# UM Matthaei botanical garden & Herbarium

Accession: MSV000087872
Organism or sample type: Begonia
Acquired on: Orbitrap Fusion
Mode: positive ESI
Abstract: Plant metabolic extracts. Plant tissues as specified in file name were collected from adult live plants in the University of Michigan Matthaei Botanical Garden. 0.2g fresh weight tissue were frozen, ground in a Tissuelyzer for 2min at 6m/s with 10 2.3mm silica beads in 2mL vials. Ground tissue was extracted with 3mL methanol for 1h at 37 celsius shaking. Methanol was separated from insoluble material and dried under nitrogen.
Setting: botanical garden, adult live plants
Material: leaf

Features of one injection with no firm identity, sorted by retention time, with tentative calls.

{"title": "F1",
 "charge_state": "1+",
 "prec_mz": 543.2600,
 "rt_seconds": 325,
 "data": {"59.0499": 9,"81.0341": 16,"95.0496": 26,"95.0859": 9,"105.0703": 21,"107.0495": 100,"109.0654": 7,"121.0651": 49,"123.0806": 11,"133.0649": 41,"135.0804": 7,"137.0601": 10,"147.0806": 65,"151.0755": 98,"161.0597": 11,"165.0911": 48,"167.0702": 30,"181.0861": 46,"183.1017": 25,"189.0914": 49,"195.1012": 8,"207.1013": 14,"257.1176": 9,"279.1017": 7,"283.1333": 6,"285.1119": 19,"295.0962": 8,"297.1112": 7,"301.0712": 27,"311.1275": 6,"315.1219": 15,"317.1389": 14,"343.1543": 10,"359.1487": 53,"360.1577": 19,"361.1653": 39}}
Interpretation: Ion formula probably C30H39O9+.
Peaks: 361.1653 C20H25O6+ | 360.1577 C20H24O6+• | 359.1487 C20H23O6+ | 343.1543 C20H23O5+ | 317.1389 C18H21O5+ | 315.1219 C18H19O5+ | 311.1275 C19H19O4+ | 301.0712 C16H13O6+ | 295.0962 C18H15O4+ | 285.1119 C17H17O4+ | 283.1333 C18H19O3+ | 279.1017 C18H15O3+ | 257.1176 C16H17O3+ | 207.1013 C12H15O3+ | 195.1012 C11H15O3+ | 189.0914 C12H13O2+ | 183.1017 C10H15O3+ | 181.0861 C10H13O3+ | 167.0702 C9H11O3+ | 165.0911 C10H13O2+ | 161.0597 C10H9O2+ | 151.0755 C9H11O2+ | 147.0806 C10H11O+ | 137.0601 C8H9O2+ | 135.0804 C9H11O+ | 133.0649 C9H9O+ | 123.0806 C8H11O+ | 121.0651 C8H9O+ | 109.0654 C7H9O+ | 107.0495 C7H7O+ | 105.0703 C8H9+ | 95.0859 C7H11+ | 95.0496 C6H7O+ | 81.0341 C5H5O+ | 59.0499 C3H7O+

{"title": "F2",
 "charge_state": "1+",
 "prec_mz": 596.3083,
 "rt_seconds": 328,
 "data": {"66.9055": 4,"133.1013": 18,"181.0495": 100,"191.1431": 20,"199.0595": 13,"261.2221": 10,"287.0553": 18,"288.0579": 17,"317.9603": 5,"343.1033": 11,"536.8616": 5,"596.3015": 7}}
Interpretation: Ion formula probably C30H46NO11+. This scan alone may not settle the call.
Peaks: 596.3015 precursor | 343.1033 C15H19O9+ | 287.0553 C15H11O6+ | 261.2221 C18H29O+ | 191.1431 C13H19O+ | 181.0495 C9H9O4+ | 133.1013 C10H13+

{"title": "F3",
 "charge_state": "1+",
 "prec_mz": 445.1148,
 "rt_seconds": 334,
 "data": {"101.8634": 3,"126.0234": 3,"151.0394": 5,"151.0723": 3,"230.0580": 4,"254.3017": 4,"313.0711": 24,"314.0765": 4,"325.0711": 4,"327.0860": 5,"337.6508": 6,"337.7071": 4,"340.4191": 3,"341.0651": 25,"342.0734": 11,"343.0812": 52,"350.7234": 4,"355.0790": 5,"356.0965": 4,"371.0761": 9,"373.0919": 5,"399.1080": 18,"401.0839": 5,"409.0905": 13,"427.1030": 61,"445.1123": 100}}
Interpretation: Ion formula probably C22H21O10+.
Peaks: 445.1123 precursor | 427.1030 C22H19O9+ (loss of H2O) | 399.1080 C21H19O8+ (loss of CH2O2) | 373.0919 C19H17O8+ (loss of C3H4O2) | 371.0761 C19H15O8+ (loss of C3H6O2) | 343.0812 C18H15O7+ | 342.0734 C18H14O7+• | 341.0651 C18H13O7+ | 327.0860 C18H15O6+ | 325.0711 C18H13O6+ | 313.0711 C17H13O6+ | 151.0394 C8H7O3+

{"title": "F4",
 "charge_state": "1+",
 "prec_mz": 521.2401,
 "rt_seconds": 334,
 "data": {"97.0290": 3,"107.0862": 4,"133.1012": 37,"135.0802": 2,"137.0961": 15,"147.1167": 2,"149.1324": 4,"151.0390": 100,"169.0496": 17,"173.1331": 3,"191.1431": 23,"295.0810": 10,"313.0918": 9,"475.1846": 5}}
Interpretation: Likely formula C27H36O10 ([M+H]+, ion C27H37O10+).
Chance of each structure for C27H36O10 [M+H]+: COc1cc(C(=O)OCC2OC(OC(C)C=CC3C(C)=CC(=O)CC3(C)C)C(O)C(O)C2O)ccc1O (in silico): 0.16 | none of these: 0.84
Peaks: 313.0918 C14H17O8+ | 295.0810 C14H15O7+ | 191.1431 C13H19O+ | 169.0496 C8H9O4+ | 151.0390 C8H7O3+ | 149.1324 C11H17+ | 137.0961 C9H13O+ | 133.1012 C10H13+

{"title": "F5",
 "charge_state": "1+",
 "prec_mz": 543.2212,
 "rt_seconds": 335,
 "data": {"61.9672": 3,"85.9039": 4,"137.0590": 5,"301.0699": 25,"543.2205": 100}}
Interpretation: Likely formula C27H36O10 ([M+Na]+, ion C27H36NaO10+). Class: Tannins. Another ion of the same compound would help confirm this.
Peaks: 543.2205 precursor | 301.0699 C14H14NaO6+

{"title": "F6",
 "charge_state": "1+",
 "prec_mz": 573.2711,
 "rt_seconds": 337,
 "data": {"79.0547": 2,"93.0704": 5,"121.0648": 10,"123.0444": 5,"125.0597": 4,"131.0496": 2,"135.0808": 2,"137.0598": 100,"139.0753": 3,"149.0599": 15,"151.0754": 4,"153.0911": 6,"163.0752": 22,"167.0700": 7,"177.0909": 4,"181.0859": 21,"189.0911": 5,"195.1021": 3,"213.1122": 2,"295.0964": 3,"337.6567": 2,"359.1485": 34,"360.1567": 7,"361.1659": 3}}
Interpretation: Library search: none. Ranked ion formulas (unconfirmed): C31H41O10+ 0.58. If right, neutral C31H40O10, [M+H]+. If C31H41O10+: fragments: 359.1485 C20H23O6+, 189.0911 C12H13O2+, 181.0859 C10H13O3+, 167.0700 C9H11O3+, 163.0752 C10H11O2+, 153.0911 C9H13O2+, 151.0754 C9H11O2+, 149.0599 C9H9O2+, 137.0598 C8H9O2+, 125.0597 C7H9O2+, 123.0444 C7H7O2+, 121.0648 C8H9O+, 93.0704 C7H9+.

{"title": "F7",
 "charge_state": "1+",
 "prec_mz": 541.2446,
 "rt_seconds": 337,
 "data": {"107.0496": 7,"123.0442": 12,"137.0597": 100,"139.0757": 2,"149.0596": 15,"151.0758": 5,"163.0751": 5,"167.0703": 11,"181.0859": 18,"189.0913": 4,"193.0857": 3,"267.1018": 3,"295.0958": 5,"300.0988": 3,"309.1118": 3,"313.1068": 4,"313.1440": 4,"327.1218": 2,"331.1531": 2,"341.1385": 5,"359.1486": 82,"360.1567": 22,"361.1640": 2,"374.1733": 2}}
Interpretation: Ion formula probably C30H37O9+.
Peaks: 360.1567 C20H24O6+• | 359.1486 C20H23O6+ | 341.1385 C20H21O5+ | 313.1068 C18H17O5+ | 295.0958 C18H15O4+ | 189.0913 C12H13O2+ | 181.0859 C10H13O3+ | 167.0703 C9H11O3+ | 163.0751 C10H11O2+ | 151.0758 C9H11O2+ | 149.0596 C9H9O2+ | 137.0597 C8H9O2+ | 123.0442 C7H7O2+ | 107.0496 C7H7O+

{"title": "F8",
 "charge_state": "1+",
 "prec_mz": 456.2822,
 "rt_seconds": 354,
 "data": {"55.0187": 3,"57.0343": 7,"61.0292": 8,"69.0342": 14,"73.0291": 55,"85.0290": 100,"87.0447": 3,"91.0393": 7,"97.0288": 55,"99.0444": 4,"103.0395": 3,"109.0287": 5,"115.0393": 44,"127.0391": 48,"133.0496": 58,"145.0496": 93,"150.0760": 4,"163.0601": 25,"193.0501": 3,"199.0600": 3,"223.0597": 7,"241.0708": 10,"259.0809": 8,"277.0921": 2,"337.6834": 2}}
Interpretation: Tentatively CCCCCCCCOC1OC(COC2OC(C)C(O)C(O)C2O)C(O)C(O)C1O or a related isomer (C20H38O10, [M+NH4]+).
Peaks: 241.0708 C11H13O6+ | 223.0597 C11H11O5+ | 163.0601 C6H11O5+ | 145.0496 C6H9O4+ | 133.0496 C5H9O4+ | 127.0391 C6H7O3+ | 115.0393 C5H7O3+ | 109.0287 C6H5O2+ | 97.0288 C5H5O2+ | 91.0393 C3H7O3+ | 85.0290 C4H5O2+ | 73.0291 C3H5O2+ | 69.0342 C4H5O+ | 61.0292 C2H5O2+ | 57.0343 C3H5O+

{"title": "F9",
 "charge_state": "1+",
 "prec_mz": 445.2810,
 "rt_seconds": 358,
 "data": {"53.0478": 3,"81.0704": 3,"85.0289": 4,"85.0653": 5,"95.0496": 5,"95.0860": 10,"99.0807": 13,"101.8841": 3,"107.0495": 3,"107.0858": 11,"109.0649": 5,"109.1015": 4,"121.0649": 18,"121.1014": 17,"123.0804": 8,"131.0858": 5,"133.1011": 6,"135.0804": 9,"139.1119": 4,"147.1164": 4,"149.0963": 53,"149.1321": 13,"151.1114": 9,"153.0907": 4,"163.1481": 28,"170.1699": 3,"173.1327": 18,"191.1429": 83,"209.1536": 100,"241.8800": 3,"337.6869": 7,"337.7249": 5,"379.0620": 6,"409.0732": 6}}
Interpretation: Likely formula C23H40O8 ([M+H]+, ion C23H41O8+).
Peaks: 209.1536 C13H21O2+ | 191.1429 C13H19O+ | 173.1327 C13H17+ | 163.1481 C12H19+ | 153.0907 C9H13O2+ | 151.1114 C10H15O+ | 149.1321 C11H17+ | 149.0963 C10H13O+ | 147.1164 C11H15+ | 135.0804 C9H11O+ | 133.1011 C10H13+ | 131.0858 C10H11+ | 123.0804 C8H11O+ | 121.1014 C9H13+ | 121.0649 C8H9O+ | 109.0649 C7H9O+ | 107.0858 C8H11+ | 99.0807 C6H11O+ | 95.0860 C7H11+ | 95.0496 C6H7O+ | 85.0653 C5H9O+ | 85.0289 C4H5O2+

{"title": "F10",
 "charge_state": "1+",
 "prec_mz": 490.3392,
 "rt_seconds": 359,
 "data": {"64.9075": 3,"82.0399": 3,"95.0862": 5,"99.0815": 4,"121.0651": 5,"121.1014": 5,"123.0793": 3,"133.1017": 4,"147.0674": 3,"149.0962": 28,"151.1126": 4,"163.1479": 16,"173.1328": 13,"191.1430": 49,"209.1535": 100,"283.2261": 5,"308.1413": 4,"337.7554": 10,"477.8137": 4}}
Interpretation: Ion formula probably C25H48NO8+.
Peaks: 283.2261 C17H31O3+ | 209.1535 C13H21O2+ | 191.1430 C13H19O+ | 173.1328 C13H17+ | 163.1479 C12H19+ | 151.1126 C10H15O+ | 149.0962 C10H13O+ | 133.1017 C10H13+ | 121.1014 C9H13+ | 121.0651 C8H9O+ | 99.0815 C6H11O+ | 95.0862 C7H11+

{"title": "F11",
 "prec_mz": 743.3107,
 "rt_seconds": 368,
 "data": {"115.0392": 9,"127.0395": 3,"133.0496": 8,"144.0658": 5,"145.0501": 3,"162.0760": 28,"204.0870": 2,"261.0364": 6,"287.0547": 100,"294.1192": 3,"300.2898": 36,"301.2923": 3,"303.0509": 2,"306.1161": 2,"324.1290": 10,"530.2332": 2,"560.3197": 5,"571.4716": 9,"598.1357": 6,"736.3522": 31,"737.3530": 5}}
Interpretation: Ion formula probably C33H52NaO17+. Another ion of the same compound would help confirm this.
Peaks: 261.0364 C11H10NaO6+ | 133.0496 C5H9O4+ | 115.0392 C5H7O3+

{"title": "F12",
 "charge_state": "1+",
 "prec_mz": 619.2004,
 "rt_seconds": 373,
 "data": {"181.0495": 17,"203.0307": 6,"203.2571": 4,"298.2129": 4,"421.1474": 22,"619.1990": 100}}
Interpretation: Ion formula probably C28H36NaO14+.
Peaks: 619.1990 precursor | 421.1474 C19H26NaO9+ | 181.0495 C9H9O4+

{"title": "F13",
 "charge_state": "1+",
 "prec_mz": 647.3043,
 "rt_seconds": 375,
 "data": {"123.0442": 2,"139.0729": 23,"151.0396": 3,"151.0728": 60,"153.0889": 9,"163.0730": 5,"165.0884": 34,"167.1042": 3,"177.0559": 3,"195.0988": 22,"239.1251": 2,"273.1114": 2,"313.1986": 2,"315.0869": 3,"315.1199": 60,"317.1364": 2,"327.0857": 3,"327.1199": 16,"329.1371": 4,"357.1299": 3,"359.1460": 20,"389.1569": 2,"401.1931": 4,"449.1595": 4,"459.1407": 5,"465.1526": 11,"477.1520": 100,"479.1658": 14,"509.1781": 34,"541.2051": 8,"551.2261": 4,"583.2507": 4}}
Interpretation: Ion formula probably C32H48NaO12+. Another ion of the same compound would help confirm this.
Peaks: 359.1460 C18H24NaO6+ | 329.1371 C17H22NaO5+ | 327.1199 C17H20NaO5+ | 315.1199 C16H20NaO5+ | 195.0988 C9H16NaO3+ | 165.0884 C8H14NaO2+ | 163.0730 C8H12NaO2+ | 153.0889 C7H14NaO2+ | 151.0728 C7H12NaO2+ | 139.0729 C6H12NaO2+

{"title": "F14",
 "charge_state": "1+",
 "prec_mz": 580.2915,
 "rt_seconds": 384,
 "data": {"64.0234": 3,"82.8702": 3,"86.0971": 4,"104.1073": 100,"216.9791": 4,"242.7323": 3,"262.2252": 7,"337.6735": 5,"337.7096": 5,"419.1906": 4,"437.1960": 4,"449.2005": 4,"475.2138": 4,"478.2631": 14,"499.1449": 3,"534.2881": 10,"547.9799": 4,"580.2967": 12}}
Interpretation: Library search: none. No confident formula. Losses from the precursor: CH2O2 to 534.2881. Fragments with one fitting formula: 104.1073 C5H14NO+.

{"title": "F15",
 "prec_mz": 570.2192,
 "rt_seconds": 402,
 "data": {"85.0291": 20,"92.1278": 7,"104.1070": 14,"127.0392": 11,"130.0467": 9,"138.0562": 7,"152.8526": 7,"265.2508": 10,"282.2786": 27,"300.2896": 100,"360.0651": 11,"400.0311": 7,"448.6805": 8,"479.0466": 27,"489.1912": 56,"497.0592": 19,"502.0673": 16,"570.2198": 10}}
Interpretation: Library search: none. No confident formula. Fragments with one fitting formula: 138.0562 C7H8NO2+, 104.1070 C5H14NO+, 85.0291 C4H5O2+.
